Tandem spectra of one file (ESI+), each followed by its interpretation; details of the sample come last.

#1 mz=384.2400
67.0547 33
81.0702 61 C6H9+
82.0655 45 C5H8N+
93.0702 79 C7H9+
95.0857 67 C7H11+
100.0395 51 C4H6NO2+
101.0235 35
107.0857 55 C8H11+
109.1013 39
119.0860 39
121.1014 64 C9H13+
131.0857 32
133.1011 31
135.1168 44 C10H15+
145.1019 37
159.1169 53 C12H15+
171.1171 62 C13H15+
219.1749 83 C15H23O+
236.2009 51 C15H26NO+
248.2010 219 C16H26NO+
249.1851 45 C16H25O2+
254.2119 159 C15H28NO2+
266.2116 999 C16H28NO2+
267.2152 66
318.2073 44 C19H28NO3+ (CH6O3 lost)
336.2170 137 C19H30NO4+ (CH4O2 lost)
365.2473 38
366.2219 33
Result: Tentative composition C20H34NO6+. Eluted at 254 s.

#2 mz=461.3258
69.0705 186 C5H9+
81.0703 287 C6H9+
85.0652 155 C5H9O+
93.0704 251 C7H9+
95.0860 284 C7H11+
105.0701 202 C8H9+
107.0859 487 C8H11+
109.0654 143 C7H9O+
109.1018 699 C8H13+
111.0808 176 C7H11O+
119.0858 285 C9H11+
121.0646 173 C8H9O+
121.1017 171 C9H13+
123.0813 164 C8H11O+
123.1178 209 C9H15+
131.0858 141 C10H11+
133.1014 221 C10H13+
135.0812 208 C9H11O+
145.1030 174
147.1176 487 C11H15+
159.1176 570 C12H15+
161.1331 245 C12H17+
171.1183 151
173.0967 158 C12H13O+
173.1333 229 C13H17+
175.1124 140 C12H15O+
185.1335 216 C14H17+
197.1341 186
253.1962 167 C19H25+
255.2101 999 C19H27+
309.2611 192
337.2540 200
415.2867 228
425.3120 464
443.2710 169
443.3226 198
Result: Tentative composition C28H45O5+. Eluted at 254 s.

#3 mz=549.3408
227.1542 31
299.1753 408 C18H23N2O2+
300.1830 999 C18H24N2O2+•
301.1870 80
424.2600 73 C25H34N3O3+
425.2674 104
549.3417 247 C32H45N4O4+ precursor
Result: Tentative composition C32H45N4O4+. A better scan would help confirm this. Eluted at 256 s.

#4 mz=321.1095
79.0545 37 C6H7+
81.0701 135 C6H9+
93.0700 44 C7H9+
95.0857 121 C7H11+
105.0699 48 C8H9+
107.0858 64 C8H11+
109.1012 193 C8H13+
119.0860 67 C9H11+
121.1014 146 C9H13+
127.0754 57 C7H11O2+
131.0854 39 C10H11+
135.1171 52 C10H15+
136.1119 56
145.1014 65 C11H13+
147.1163 40 C11H15+
149.0967 231 C10H13O+
159.1172 49 C12H15+
163.1122 51 C11H15O+
167.1064 38 C10H15O2+
171.1172 73 C13H15+
173.1330 52
187.1476 47
189.1273 54
196.1336 180
197.1333 57 C15H17+
215.1808 39
239.1804 39
257.1565 41
257.1902 361
275.2005 205
281.7456 37
285.2224 45
303.1612 58
303.1961 159
303.2314 46
321.1102 999 C18H18NaO4+ precursor
Result: Tentative composition C18H18NaO4+. A better scan would help confirm this. Eluted at 257 s.
Chance of each structure for C18H18O4 [M+Na]+: metochalcone, COc1ccc(C=CC(=O)c2ccc(OC)cc2OC)cc1: 0.21; 5,7-dimethoxy-8-methyl-2-phenyl-2,3-dihydrochromen-4-one, COc1cc(OC)c2c(c1C)OC(c1ccccc1)CC2=O: 0.03; other: 0.76

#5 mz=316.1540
55.0547 225 C4H7+
58.0658 350
69.0703 271 C5H9+
81.0702 452 C6H9+
83.0858 286 C6H11+
93.0700 290 C7H9+
95.0855 400 C7H11+
104.0707 956
105.0700 267 C8H9+
107.0490 214 C7H7O+
107.0856 473 C8H11+
109.1012 295 C8H13+
121.1014 267 C9H13+
131.0858 307 C10H11+
133.0651 628 C9H9O+
133.1010 326 C10H13+
143.0855 222 C11H11+
145.1013 450 C11H13+
147.1173 375 C11H15+
149.0964 272 C10H13O+
155.0340 323 C7H7O4+
159.1170 999 C12H15+
171.0802 231 C12H11O+
171.1169 273 C13H15+
173.1327 277 C13H17+
175.1119 265 C12H15O+
187.1122 348 C13H15O+
197.1324 234 C15H17+
227.1437 233 C16H19O+ (C2H3NO3 lost)
241.1961 251
253.1951 316
269.1902 907
271.2053 338
281.1183 213 C18H17O3+ (H2O + NH3 lost)
297.1856 248
297.2201 273
Result: The ion is C18H22NO4+. A better scan would help confirm this. Eluted at 257 s.

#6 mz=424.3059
81.0702 243 C6H9+
93.0702 87 C7H9+
95.0858 127 C7H11+
105.0707 87 C8H9+
107.0857 219 C8H11+
109.1014 246 C8H13+
121.1015 110 C9H13+
133.1009 72 C10H13+
135.1172 65 C10H15+
143.0860 93 C11H11+
145.1016 120 C11H13+
147.1171 64 C11H15+
157.1016 97 C12H13+
159.1169 252 C12H15+
161.1327 86 C12H17+
169.1020 76 C13H13+
171.1178 65 C13H15+
183.1166 62 C14H15+
185.1323 74 C14H17+
187.1492 98 C14H19+
197.1326 91 C15H17+
199.1476 79 C15H19+
209.1322 61 C16H17+
211.1490 96 C16H19+
229.1584 101 C16H21O+
335.2363 254 C24H31O+ (H11NO4 lost)
337.0746 301
353.2476 705 C24H33O2+ (H9NO3 lost)
355.0854 389
369.2432 89
371.2590 999 C24H35O3+ (2 H2O + NH3 lost)
372.2614 65
383.0757 107
387.2575 110
389.2651 99
407.2946 77
Result: [M+NH4]+ of C24H38O5; probably 3-Dehydrocholic acid, CC(CCC(=O)O)C1CCC2C3C(O)CC4CC(=O)CCC4(C)C3CC(O)C12C or a near isomer. Likely class: Steroids and steroid derivatives. Eluted at 257 s.
Chance of each structure for C24H38O5 [M+NH4]+: 3-Dehydrocholic acid, CC(CCC(=O)O)C1CCC2C3C(O)CC4CC(=O)CCC4(C)C3CC(O)C12C: 0.50; 6beta,12alpha-Dihydroxy-3-oxo-5beta-cholan-24-oic Acid, CC(CCC(=O)O)C1CCC2C3CC(O)C4CC(=O)CCC4(C)C3CC(O)C12C: 0.05; CC(CCC(=O)O)C1CCC2C3C(=O)CC4CC(O)CCC4(C)C3C(O)CC12C: 0.05; CC(CCC(=O)O)C1CCC2C3CCC4CC(O)CC(=O)C4(C)C3CC(O)C12C: 0.04; other: 0.36

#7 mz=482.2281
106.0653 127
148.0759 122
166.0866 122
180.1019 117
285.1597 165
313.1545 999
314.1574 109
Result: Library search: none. Tentative formulas, best first: C22H38NNaO7P+, score 0.29. By mass alone: 106.0653 C7H8N+. Eluted at 257 s.

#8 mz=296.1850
55.0548 190 C4H7+
67.0547 466 C5H7+
79.0546 233 C6H7+
81.0703 770 C6H9+
93.0699 546 C7H9+
95.0857 664 C7H11+
97.1012 223 C7H13+
99.0805 431 C6H11O+
105.0699 171 C8H9+
107.0856 681 C8H11+
109.1013 604 C8H13+
119.0855 239 C9H11+
121.1011 705 C9H13+
129.0699 999 C10H9+
131.0859 478 C10H11+
133.1012 467 C10H13+
135.0803 172 C9H11O+
135.1168 206 C10H15+
143.0856 447 C11H11+
145.1011 562 C11H13+
147.1172 193 C11H15+
157.1013 407 C12H13+
159.1174 200 C12H15+
169.1014 437 C13H13+
171.1173 422 C13H15+
183.1171 210 C14H15+
185.1321 172 C14H17+
195.1183 174
209.1330 463
223.1486 188
232.9282 418
251.1786 903
253.1961 235
261.1484 632 C16H21O3+ (H2O + NH3 lost)
277.2164 468
279.2104 510
Result: Ion C16H26NO4+, likely [M+NH4]+ of C16H22O4; structure open. Eluted at 258 s.

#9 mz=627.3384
83.0860 49 C6H11+
120.0893 31
126.0914 55 C7H12NO+
180.1018 61 C10H14NO2+
287.1403 35
292.1192 39
299.1368 43
301.1541 45 C17H21N2O3+
359.1590 112 C19H23N2O5+
361.1790 31
377.1709 999 C19H25N2O6+
378.1750 36
466.2373 201 C31H32NO3+
484.2440 56 C26H34N3O6+
502.2576 262
503.2573 33
Result: Tentative composition C33H47N4O8+. Eluted at 259 s.

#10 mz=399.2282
81.0702 57 C6H9+
95.0858 57 C7H11+
107.0493 245 C7H7O+
107.0855 58 C8H11+
108.0809 165 C7H10N+
109.1013 45 C8H13+
119.0856 48 C9H11+
121.1017 60 C9H13+
125.0963 61 C8H13O+
150.0914 139 C9H12NO+
159.1169 69 C12H15+
168.1021 999 C9H14NO2+
274.1425 127
275.1758 114 C16H23N2O2+
293.1859 315 C16H25N2O3+
Result: Ion C23H31N2O4+, likely [M+H]+ of C23H30N2O4; structure open. Eluted at 259 s.

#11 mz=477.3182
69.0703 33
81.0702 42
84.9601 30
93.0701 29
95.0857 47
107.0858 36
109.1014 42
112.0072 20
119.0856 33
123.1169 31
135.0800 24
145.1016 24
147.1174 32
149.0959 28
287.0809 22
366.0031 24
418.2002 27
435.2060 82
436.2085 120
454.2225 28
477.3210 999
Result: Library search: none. No confident formula. By mass alone: 147.1174 C11H15+, 145.1016 C11H13+, 123.1169 C9H15+, 119.0856 C9H11+, 109.1014 C8H13+, 107.0858 C8H11+, 95.0857 C7H11+, 93.0701 C7H9+, 81.0702 C6H9+, 69.0703 C5H9+. Eluted at 259 s.

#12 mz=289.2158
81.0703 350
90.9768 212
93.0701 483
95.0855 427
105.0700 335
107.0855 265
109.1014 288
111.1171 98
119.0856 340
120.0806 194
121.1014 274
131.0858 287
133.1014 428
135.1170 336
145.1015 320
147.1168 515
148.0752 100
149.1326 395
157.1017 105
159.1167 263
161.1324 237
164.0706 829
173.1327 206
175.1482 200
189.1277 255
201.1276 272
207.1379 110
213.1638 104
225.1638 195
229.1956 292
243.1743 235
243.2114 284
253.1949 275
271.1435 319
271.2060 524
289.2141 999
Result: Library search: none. No confident formula. Losses from the precursor: H2O to 271.2060, 2 H2O to 253.1949, CH2O2 to 243.2114, C2H4O2 to 229.1956. By mass alone: 173.1327 C13H17+, 161.1324 C12H17+, 159.1167 C12H15+, 157.1017 C12H13+, 149.1326 C11H17+, 147.1168 C11H15+, 145.1015 C11H13+, 135.1170 C10H15+, 133.1014 C10H13+, 131.0858 C10H11+, 121.1014 C9H13+, 119.0856 C9H11+, 111.1171 C8H15+, 109.1014 C8H13+, 107.0855 C8H11+, 105.0700 C8H9+, 95.0855 C7H11+, 93.0701 C7H9+, 81.0703 C6H9+. Eluted at 260 s.

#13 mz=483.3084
57.8915 20
61.9565 16
75.0268 18
95.0856 28 C7H11+
107.0859 36 C8H11+
121.1015 35 C9H13+
131.0857 27 C10H11+
157.1013 32 C12H13+
159.1178 33 C12H15+
183.1177 20 C14H15+
193.7921 18
197.1326 24 C15H17+
199.1487 25 C15H19+
211.1500 22
251.1807 30 C19H23+
315.1710 44
359.1593 18
393.2815 110
394.2862 106
411.2904 84 C27H39O3+ (CH5NaO2 lost)
412.2939 33
434.5163 22
483.3112 999 C28H44NaO5+ precursor
Result: Tentative composition C28H44NaO5+. This ion alone may not settle the call. Eluted at 260 s.

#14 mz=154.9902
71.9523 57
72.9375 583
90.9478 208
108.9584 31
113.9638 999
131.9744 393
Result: Reads as inorganic or metal-containing ion. Eluted at 260 s.

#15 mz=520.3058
81.0704 18 C6H9+
121.0285 23 C7H5O2+
286.8164 19
291.2945 21
348.2168 28 C20H30NO4+
357.2397 68 C21H34NaO3+
407.1054 19
456.3078 246 C26H43NNaO4+ (CH4OS lost)
520.3063 999 C27H47NNaO5S+ precursor
Result: Tentative composition C27H47NNaO5S+. Eluted at 261 s.

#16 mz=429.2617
67.0547 19 C5H7+
69.0701 52 C5H9+
81.0700 69 C6H9+
83.0855 20 C6H11+
85.0648 20 C5H9O+
93.0697 55 C7H9+
95.0857 110 C7H11+
105.0696 60 C8H9+
107.0852 61 C8H11+
109.1009 75 C8H13+
113.0957 19 C7H13O+
119.0852 28 C9H11+
121.1006 74 C9H13+
123.1166 31 C9H15+
133.1011 30 C10H13+
135.0800 20 C9H11O+
135.1165 32 C10H15+
145.1008 29 C11H13+
147.1164 27 C11H15+
157.1007 53 C12H13+
159.1162 29 C12H15+
171.1156 61
173.1326 32 C13H17+
187.1477 29 C14H19+
197.1314 20
199.1478 24 C15H19+
201.1629 22
213.1643 23 C16H21+
225.1636 24 C17H21+
253.1945 20 C19H25+
393.2353 28
393.2791 30
411.2482 457
411.2908 59
412.2523 25
429.2594 999 C24H38NaO5+ precursor
Result: Ion C24H38NaO5+, likely [M+Na]+ of C24H38O5; structure open. Eluted at 261 s.
Chance of each structure for C24H38O5 [M+Na]+: 3beta,7alpha,12alpha-Trihydroxychol-5-en-24-oic Acid, CC(CCC(=O)O)C1CCC2C3C(O)C=C4CC(O)CCC4(C)C3CC(O)C12C: 0.18; other: 0.82

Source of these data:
Organism or sample type: Rattus norvegicus
Acquired on: Q Exactive
Preparation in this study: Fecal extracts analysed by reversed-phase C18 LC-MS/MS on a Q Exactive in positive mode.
Material: feces
Setting: chronic disruption of rhythms
Treatment: prebiotic diet
Study: ONR Primary - Rat - fecal
MassIVE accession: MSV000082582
